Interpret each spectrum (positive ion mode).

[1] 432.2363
119.0866:100[C9H11+] 415.2113:49[C24H31O6+] 281.1338:31 416.2077:19[C23H30NO6+] 238.1369:16 369.1521:12 111.0373:11 391.1651:10 413.2829:10 421.0330:10 185.0141:9 135.0750:8 300.1101:8 120.0899:8
ID: Ion formula probably C24H34NO6+. Elutes at 5.3 min.

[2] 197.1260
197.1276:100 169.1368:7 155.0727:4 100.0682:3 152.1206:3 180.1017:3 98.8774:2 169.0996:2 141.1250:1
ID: Ion formula probably C10H17N2O2+. A better scan would help confirm this. Elutes at 5.3 min.

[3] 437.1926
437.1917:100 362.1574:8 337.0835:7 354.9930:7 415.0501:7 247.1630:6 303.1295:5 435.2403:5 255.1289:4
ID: Ion formula probably C24H30NaO6+. Another ion of the same compound would help confirm this. Elutes at 5.3 min.

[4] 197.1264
197.1260:100[precursor] 169.1331:14[C9H17N2O+] 121.0996:5[C9H13+] 149.1921:4 174.0212:4 195.1703:3 180.0943:3 195.0855:3 172.9744:1
ID: Ion formula probably C10H17N2O2+. A better scan would help confirm this. Elutes at 5.9 min.
Candidates for C10H16N2O2 [M+H]+, with the chance of each: 3,4-bis(propylamino)cyclobut-3-ene-1,2-dione, CCCNc1c(NCCC)c(=O)c1=O, p=11%; other, p=89%

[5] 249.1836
249.1849:100[precursor] 193.1227:38[C12H17O2+] 129.0517:6 247.2399:4 234.1518:4 84.0788:3
ID: Ion formula probably C16H25O2+. Elutes at 5.9 min.

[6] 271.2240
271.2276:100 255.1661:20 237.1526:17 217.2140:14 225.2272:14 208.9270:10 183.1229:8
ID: Ion formula probably C16H31O3+. A better scan would help confirm this. Elutes at 6.0 min.

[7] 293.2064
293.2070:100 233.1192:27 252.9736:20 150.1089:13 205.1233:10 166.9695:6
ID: Ion formula probably C16H30NaO3+. Another ion of the same compound would help confirm this. Elutes at 6.0 min.

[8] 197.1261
197.1270:100[precursor] 169.1346:15[C9H17N2O+] 169.0948:4 80.9431:3
ID: Ion C10H17N2O2+, likely [M+H]+ of C10H16N2O2; structure open. A better scan would help confirm this. Elutes at 6.2 min.

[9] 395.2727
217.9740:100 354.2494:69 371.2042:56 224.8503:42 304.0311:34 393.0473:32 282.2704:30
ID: Ion formula probably C21H40NaO5+. Another ion of the same compound would help confirm this. Elutes at 6.2 min.

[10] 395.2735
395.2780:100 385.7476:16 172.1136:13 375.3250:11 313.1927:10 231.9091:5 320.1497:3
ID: Ion formula probably C21H40NaO5+. Another ion of the same compound would help confirm this. Elutes at 6.2 min.

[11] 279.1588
149.0249:100[C8H5O3+] 205.0541:35 167.0395:28 239.1251:23[C13H19O4+] 233.1994:22 152.0609:21 207.0655:18[C11H11O4+] 205.0883:16 135.1151:5[C10H15+]
ID: [M+H]+ of C16H22O4; a weak lead is Dibutyl phthalate, CCCCOC(=O)c1ccccc1C(=O)OCCCC or something close to it. Elutes at 6.3 min.
Candidates for C16H22O4 [M+H]+, with the chance of each: Dibutyl phthalate, CCCCOC(=O)c1ccccc1C(=O)OCCCC, p=52%; Butyl isobutyl phthalate, CCCCOC(=O)c1ccccc1C(=O)OCC(C)C, p=6%; other, p=42%

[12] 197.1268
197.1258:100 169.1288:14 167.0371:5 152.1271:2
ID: Composition C10H17N2O2+; not identified further. A better scan would help confirm this. Elutes at 6.4 min.

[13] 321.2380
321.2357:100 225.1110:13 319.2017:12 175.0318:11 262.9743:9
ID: Ion formula probably C18H34NaO3+. Another ion of the same compound would help confirm this. Elutes at 6.5 min.

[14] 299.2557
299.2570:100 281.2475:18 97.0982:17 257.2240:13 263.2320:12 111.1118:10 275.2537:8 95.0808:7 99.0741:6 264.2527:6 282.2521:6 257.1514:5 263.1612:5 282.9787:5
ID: Ion formula probably C18H35O3+. Elutes at 6.5 min.

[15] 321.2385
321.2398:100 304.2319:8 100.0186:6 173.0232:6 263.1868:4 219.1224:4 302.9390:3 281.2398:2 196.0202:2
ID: Composition C18H34NaO3+; not identified further. Another ion of the same compound would help confirm this. Elutes at 6.5 min.

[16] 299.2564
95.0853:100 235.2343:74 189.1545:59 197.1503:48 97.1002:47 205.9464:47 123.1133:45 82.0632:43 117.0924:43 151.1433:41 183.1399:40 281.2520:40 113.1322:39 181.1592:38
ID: Fragments with one fitting formula: 117.0924 C6H13O2+, 113.1322 C8H17+, 97.1002 C7H13+. Elutes at 6.5 min.

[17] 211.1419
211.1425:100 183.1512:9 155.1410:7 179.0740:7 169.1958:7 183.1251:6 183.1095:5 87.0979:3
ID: Composition C11H19N2O2+; not identified further. A better scan would help confirm this. Elutes at 6.5 min.

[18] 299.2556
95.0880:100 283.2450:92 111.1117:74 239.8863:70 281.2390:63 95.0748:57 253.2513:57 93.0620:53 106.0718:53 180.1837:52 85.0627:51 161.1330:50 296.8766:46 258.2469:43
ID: Ion formula probably C18H35O3+. A better scan would help confirm this. Elutes at 6.6 min.

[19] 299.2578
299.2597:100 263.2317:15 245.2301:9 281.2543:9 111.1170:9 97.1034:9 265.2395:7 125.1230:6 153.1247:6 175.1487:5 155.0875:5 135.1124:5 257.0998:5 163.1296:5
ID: Ion formula probably C18H35O3+. Elutes at 6.6 min.

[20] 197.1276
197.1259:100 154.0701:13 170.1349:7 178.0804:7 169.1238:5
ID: Ion formula probably C10H17N2O2+. A better scan would help confirm this. Elutes at 6.7 min.

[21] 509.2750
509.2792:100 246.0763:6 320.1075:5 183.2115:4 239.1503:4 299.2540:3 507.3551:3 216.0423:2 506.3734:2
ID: Ion formula probably C29H43NaO4P+. Another ion of the same compound would help confirm this. Elutes at 6.9 min.

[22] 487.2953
487.2943:100[precursor] 431.2324:87[C25H36O4P+] 375.1699:71[C21H28O4P+] 263.0436:45[C13H12O4P+] 319.1106:37[C17H20O4P+] 432.2366:27 376.1740:16 320.1130:9 433.2413:6 319.0632:5 431.1315:4
ID: Tentatively CC(C)(C)c1cc2c(c(C(C)(C)C)c1)OP(=O)(O)Oc1c(cc(C(C)(C)C)cc1C(C)(C)C)C2 (C29H43O4P, [M+H]+). Elutes at 6.9 min.
Candidates for C29H43O4P [M+H]+, with the chance of each: CC(C)(C)c1cc2c(c(C(C)(C)C)c1)OP(=O)(O)Oc1c(cc(C(C)(C)C)cc1C(C)(C)C)C2, p=55%; COP1(=O)Oc2c(cc(C(C)(C)C)cc2C(C)(C)C)-c2cc(C(C)(C)C)cc(C(C)(C)C)c2O1, p=3%; CC(C)(C)c1cc(C(C)(C)C)c2cc1Cc1cc(c(C(C)(C)C)cc1C(C)(C)C)OP(=O)(O)O2, p=3%; other, p=39%

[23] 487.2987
375.1736:100[C21H28O4P+] 487.2931:99[precursor] 431.2303:92[C25H36O4P+] 319.1068:62[C17H20O4P+] 263.0486:53 432.2390:27 376.1792:18 320.1121:13 264.0476:12 263.0031:11 320.0678:8 431.1470:5 377.1777:5 177.1074:4
ID: Tentatively CC(C)(C)c1cc2c(c(C(C)(C)C)c1)OP(=O)(O)Oc1c(cc(C(C)(C)C)cc1C(C)(C)C)C2 (C29H43O4P, [M+H]+). Elutes at 6.9 min.
Candidates for C29H43O4P [M+H]+, with the chance of each: CC(C)(C)c1cc2c(c(C(C)(C)C)c1)OP(=O)(O)Oc1c(cc(C(C)(C)C)cc1C(C)(C)C)C2, p=55%; COP1(=O)Oc2c(cc(C(C)(C)C)cc2C(C)(C)C)-c2cc(C(C)(C)C)cc(C(C)(C)C)c2O1, p=3%; CC(C)(C)c1cc(C(C)(C)C)c2cc1Cc1cc(c(C(C)(C)C)cc1C(C)(C)C)OP(=O)(O)O2, p=3%; other, p=39%

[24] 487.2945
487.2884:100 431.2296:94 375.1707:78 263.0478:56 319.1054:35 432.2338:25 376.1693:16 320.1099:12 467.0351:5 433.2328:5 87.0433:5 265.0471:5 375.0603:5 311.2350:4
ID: Mass differences fit C4H8 to 431.2296. Fragments with one fitting formula: 87.0433 C4H7O2+. Elutes at 6.9 min.

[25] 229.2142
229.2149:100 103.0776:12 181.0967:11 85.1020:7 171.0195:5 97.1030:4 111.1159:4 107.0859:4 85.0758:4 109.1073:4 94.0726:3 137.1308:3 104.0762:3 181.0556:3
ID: Composition C14H29O2+; not identified further. A better scan would help confirm this. Elutes at 7.0 min.

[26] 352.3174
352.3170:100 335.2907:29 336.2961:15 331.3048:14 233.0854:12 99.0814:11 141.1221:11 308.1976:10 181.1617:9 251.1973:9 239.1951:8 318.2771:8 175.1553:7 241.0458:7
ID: Ion formula probably C22H42NO2+. A better scan would help confirm this. Elutes at 7.0 min.

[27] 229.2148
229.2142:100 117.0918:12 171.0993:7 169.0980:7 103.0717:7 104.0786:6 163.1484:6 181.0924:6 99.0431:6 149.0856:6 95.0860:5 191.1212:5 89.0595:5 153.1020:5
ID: Ion formula probably C14H29O2+. Elutes at 7.0 min.

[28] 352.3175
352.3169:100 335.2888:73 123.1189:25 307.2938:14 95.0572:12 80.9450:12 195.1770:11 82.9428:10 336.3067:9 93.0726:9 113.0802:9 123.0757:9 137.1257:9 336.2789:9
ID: Ion formula probably C22H42NO2+. A better scan would help confirm this. Elutes at 7.0 min.

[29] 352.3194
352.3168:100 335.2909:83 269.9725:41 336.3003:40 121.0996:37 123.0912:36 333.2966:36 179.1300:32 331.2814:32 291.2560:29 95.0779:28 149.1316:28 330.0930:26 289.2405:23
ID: Ion formula probably C22H42NO2+. A better scan would help confirm this. Elutes at 7.1 min.

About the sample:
Instrument: maXis
Study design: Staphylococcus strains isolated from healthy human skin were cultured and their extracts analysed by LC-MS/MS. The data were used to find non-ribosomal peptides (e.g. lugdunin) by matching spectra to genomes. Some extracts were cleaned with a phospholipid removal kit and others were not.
Run type: blank
Title: Staphylococcus healthy skin isolates
